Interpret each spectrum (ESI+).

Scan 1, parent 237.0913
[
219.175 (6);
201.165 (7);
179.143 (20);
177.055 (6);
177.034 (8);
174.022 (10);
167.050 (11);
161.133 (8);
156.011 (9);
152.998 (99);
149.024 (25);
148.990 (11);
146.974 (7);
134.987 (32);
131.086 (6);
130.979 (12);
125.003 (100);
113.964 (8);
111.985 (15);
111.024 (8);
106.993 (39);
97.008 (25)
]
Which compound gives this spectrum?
Not annotated. The spectrum may be mixed. Retention 1280 s. Energy setting: 30.

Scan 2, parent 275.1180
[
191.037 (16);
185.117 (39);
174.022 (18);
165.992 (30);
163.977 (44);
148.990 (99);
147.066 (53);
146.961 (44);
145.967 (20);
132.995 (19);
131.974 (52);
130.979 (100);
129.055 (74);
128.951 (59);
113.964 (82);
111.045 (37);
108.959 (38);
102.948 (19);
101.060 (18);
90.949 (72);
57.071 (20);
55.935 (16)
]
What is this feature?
Likely iron adduct ion: FeC11H25NO3+. Retention 1280 s. Energy setting: 30.

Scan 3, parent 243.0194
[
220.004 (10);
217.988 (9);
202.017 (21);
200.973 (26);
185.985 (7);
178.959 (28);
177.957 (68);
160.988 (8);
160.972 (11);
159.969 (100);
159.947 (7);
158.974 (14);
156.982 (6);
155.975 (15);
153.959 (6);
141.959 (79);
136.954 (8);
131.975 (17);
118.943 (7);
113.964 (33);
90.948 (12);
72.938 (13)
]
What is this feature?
Reads as inorganic or metal-containing ion. Retention 1308 s. Energy setting: 30.

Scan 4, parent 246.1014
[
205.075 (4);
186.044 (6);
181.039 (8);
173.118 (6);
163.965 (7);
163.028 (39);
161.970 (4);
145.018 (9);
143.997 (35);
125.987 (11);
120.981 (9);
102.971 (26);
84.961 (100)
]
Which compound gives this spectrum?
Likely calcium adduct ion: CaC9H20NO4+. Retention 1283 s. Energy setting: 30.

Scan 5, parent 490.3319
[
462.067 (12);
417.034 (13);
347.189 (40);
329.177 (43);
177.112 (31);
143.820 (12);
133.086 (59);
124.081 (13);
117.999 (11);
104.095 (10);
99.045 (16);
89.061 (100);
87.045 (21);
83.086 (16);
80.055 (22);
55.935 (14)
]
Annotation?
Unassigned. The spectrum may be mixed. Retention 1298 s. Energy setting: 30.

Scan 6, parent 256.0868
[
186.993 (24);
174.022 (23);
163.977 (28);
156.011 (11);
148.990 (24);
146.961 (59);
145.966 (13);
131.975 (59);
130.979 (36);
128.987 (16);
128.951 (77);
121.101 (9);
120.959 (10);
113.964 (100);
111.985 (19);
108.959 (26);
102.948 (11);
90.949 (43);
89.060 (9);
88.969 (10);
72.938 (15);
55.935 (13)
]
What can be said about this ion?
Likely iron adduct ion: FeC10H20N2O2+. Retention 1302 s. Energy setting: 30.

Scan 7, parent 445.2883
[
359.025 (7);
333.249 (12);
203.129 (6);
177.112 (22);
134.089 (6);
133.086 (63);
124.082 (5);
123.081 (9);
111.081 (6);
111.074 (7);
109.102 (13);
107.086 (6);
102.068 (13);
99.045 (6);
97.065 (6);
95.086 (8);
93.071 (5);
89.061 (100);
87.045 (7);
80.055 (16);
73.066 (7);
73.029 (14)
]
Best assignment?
Unknown. Retention 1290 s. Energy setting: 30.

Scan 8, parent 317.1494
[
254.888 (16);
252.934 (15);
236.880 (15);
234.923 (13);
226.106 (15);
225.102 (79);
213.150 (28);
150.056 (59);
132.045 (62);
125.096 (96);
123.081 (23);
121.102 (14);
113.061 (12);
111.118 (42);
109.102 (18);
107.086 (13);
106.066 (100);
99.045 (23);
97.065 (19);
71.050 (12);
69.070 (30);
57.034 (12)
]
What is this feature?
Ranked ion formulas (unconfirmed): C17H21N2O4+ (score 0.72, explains 74%). Top candidate: [M+H]+ of C17H20N2O4. Under C17H21N2O4+: fragment formulas: 225.102 C14H13N2O+, 150.056 C8H8NO2+, 132.045 C8H6NO+, 125.096 C8H13O+, 123.081 C8H11O+, 121.102 C9H13+, 113.061 C6H9O2+, 111.118 C8H15+, 109.102 C8H13+, 107.086 C8H11+, 106.066 C7H8N+, 99.045 C5H7O2+, 97.065 C6H9O+, 71.050 C4H7O+, 69.070 C5H9+, 57.034 C3H5O+. Retention 1304 s. Energy setting: 30.

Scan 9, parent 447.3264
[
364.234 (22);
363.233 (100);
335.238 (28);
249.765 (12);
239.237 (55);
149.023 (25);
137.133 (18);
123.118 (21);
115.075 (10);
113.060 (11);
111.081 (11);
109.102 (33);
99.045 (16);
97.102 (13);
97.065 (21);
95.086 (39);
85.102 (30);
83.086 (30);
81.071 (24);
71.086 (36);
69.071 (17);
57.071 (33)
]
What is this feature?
Ranked ion formulas (unconfirmed): C31H43O2+ (score 0.60, explains 64%). Under C31H43O2+: assigned ions: 363.233 C25H31O2+, 335.238 C24H31O+, 239.237 C16H31O+, 137.133 C10H17+, 123.118 C9H15+, 115.075 C6H11O2+, 113.060 C6H9O2+, 111.081 C7H11O+, 109.102 C8H13+, 99.045 C5H7O2+, 97.102 C7H13+, 97.065 C6H9O+, 95.086 C7H11+, 85.102 C6H13+, 83.086 C6H11+, 81.071 C6H9+, 71.086 C5H11+, 69.071 C5H9+, 57.071 C4H9+. Retention 1285 s. Energy setting: 30.

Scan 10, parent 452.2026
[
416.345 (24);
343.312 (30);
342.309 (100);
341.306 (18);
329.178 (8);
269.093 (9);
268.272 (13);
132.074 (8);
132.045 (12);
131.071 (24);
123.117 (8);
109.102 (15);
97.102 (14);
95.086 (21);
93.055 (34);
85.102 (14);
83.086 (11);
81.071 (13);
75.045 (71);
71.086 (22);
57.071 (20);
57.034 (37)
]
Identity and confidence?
Not annotated. The spectrum may be mixed. Retention 1296 s. Energy setting: 30.

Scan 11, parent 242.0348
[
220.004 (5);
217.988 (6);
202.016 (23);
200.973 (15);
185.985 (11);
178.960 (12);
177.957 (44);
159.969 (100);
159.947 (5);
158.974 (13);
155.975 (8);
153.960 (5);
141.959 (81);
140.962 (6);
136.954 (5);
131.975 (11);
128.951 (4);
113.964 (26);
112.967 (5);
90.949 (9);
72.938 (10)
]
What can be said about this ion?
Reads as inorganic or metal-containing ion. Retention 1302 s. Energy setting: 30.

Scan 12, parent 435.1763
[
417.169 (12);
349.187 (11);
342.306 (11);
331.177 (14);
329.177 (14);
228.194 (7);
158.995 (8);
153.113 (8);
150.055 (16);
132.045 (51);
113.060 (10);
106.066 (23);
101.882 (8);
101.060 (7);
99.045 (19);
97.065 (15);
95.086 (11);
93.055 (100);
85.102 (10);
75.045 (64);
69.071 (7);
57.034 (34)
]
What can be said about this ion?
Ion formula probably C21H27N2O8+. Retention 1288 s. Energy setting: 30.
Structure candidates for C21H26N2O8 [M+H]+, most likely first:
- O=C(Nc1ccc(Cc2ccc(NC(=O)OCC(O)CO)cc2)cc1)OCC(O)CO (in silico) 0.18
- none of these 0.82
Fragment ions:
- m/z 150.055 C8H8NO2+
- m/z 132.045 C8H6NO+
- m/z 113.060 C6H9O2+
- m/z 106.066 C7H8N+
- m/z 101.060 C5H9O2+
- m/z 99.045 C5H7O2+
- m/z 97.065 C6H9O+
- m/z 95.086 C7H11+
- m/z 93.055 C3H9O3+
- m/z 85.102 C6H13+
- m/z 75.045 C3H7O2+
- m/z 69.071 C5H9+
- m/z 57.034 C3H5O+

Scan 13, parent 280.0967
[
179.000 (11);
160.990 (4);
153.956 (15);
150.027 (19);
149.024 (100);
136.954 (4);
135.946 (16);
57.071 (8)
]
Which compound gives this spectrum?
Ranked ion formulas (unconfirmed): C17H14NO3+ (score 0.22, explains 27%). Retention 1316 s. Energy setting: 30.

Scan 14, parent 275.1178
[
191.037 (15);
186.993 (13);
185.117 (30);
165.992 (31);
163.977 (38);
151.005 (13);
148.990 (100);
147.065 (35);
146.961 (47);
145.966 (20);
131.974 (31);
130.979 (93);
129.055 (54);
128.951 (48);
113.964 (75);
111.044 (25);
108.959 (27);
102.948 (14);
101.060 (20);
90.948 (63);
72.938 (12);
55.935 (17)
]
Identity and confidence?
Likely iron adduct ion: FeC11H25NO3+. Retention 1314 s. Energy setting: 30.

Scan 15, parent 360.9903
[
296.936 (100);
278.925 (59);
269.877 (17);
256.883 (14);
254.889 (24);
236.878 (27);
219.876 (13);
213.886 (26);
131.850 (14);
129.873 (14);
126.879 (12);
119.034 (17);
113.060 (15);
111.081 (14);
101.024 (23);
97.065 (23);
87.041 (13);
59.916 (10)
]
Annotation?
Reads as inorganic or metal-containing ion. Retention 1312 s. Energy setting: 30.

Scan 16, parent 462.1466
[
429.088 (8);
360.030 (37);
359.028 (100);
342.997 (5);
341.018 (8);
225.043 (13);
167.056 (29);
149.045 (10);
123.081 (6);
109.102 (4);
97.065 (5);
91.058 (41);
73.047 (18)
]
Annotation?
Reads as siloxane background ion. Retention 1302 s. Energy setting: 30.

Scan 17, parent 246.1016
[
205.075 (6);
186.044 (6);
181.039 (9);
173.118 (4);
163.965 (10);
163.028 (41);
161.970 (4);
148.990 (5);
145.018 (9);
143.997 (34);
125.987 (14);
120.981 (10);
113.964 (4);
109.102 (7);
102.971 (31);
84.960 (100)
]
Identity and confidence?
Likely calcium adduct ion: CaC9H20NO4+. Retention 1310 s. Energy setting: 30.

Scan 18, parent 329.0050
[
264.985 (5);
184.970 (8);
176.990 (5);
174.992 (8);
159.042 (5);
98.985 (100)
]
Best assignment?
Reads as inorganic or metal-containing ion. A better scan would help confirm this. Retention 1300 s. Energy setting: 30.

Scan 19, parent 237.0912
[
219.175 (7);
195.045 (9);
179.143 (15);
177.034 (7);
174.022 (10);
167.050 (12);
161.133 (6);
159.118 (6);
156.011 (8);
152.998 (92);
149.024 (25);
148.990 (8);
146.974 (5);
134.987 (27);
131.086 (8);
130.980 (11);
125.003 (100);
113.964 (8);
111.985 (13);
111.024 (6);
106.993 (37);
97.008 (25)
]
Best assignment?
No annotation. The spectrum may be mixed. Retention 1304 s. Energy setting: 30.

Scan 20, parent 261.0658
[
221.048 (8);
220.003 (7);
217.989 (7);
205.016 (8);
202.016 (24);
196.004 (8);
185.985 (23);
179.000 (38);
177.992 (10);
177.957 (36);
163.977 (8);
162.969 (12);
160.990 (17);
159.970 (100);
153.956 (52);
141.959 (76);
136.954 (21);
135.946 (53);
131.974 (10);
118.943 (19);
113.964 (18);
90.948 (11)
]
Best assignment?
Likely iron adduct ion: FeC9H19NO4+. Retention 1312 s. Energy setting: 30.

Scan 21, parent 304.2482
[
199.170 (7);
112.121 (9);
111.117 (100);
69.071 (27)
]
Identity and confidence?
[M+NH4]+ of C16H30O4, probably 2,2,4-Trimethyl-1,3-pentadienol diisobutyrate, CC(C)C(=O)OCC(C)(C)C(OC(=O)C(C)C)C(C)C. Retention 1308 s. Energy setting: 30.
Structure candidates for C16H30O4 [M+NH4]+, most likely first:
- 2,2,4-Trimethyl-1,3-pentadienol diisobutyrate, CC(C)C(=O)OCC(C)(C)C(OC(=O)C(C)C)C(C)C 0.87
- (3-butanoyloxy-2,2,4-trimethylpentyl) butanoate, CCCC(=O)OCC(C)(C)C(OC(=O)CCC)C(C)C 0.04
- none of these 0.09
Fragment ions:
- m/z 199.170 C12H23O2+
- m/z 111.117 C8H15+
- m/z 69.071 C5H9+

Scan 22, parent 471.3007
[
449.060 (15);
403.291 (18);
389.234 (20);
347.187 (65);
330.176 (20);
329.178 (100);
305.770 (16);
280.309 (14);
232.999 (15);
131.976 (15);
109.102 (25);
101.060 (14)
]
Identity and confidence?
Unknown. Retention 1281 s. Energy setting: 30.

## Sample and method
Species named by the depositors: Reticulitermes speratus
MS platform: Q Exactive
Sample metadata: organism: Reticulitermes speratus; isolate: QF_MT552; tissue: Queen food
Accession: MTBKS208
